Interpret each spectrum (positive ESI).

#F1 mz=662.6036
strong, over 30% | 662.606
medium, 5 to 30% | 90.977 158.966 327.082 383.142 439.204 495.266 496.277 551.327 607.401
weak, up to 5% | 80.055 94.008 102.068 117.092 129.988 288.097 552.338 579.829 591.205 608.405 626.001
The ion is C40H81NNaO4+. This ion alone may not settle the call. RT = 407 s

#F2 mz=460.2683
strong, over 30% | 119.086
medium, 5 to 30% | 90.978 107.087 120.090 135.080
weak, up to 5% | 415.217
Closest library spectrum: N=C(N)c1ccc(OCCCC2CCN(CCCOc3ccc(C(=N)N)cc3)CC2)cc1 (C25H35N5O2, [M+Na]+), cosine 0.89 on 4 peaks; too weak to name it. RT = 407 s

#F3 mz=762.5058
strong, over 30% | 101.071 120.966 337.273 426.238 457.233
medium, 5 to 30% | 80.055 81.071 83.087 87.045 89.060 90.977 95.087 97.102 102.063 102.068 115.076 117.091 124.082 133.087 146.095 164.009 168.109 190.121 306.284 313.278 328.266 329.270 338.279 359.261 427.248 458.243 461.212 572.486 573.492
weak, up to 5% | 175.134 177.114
Not annotated. RT = 407 s

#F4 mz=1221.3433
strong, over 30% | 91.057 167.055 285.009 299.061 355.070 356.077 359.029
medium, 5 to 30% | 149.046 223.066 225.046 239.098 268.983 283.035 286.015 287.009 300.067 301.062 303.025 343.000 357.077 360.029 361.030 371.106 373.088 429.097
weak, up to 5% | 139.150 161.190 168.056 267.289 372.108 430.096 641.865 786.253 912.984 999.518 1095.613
Likely siloxane background ion. Confidence 0.95. RT = 408 s

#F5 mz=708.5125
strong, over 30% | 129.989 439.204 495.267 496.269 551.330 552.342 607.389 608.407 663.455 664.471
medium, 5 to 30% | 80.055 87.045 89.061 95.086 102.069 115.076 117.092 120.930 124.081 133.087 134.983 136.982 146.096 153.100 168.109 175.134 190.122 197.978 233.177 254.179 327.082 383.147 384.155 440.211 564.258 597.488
Neutral losses: C2H7N to 663.455. RT = 411 s

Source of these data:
Organism or sample type: Zea mays with Bacillus subtilis
Mass spectrometer: Q-Exactive
Preparation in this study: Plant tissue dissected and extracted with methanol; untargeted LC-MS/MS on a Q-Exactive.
Run details: extract: methanol; treatment: Bacillus subtilis inoculation; material: corn plant tissue
Project: Corn-Bacillus Interaction V
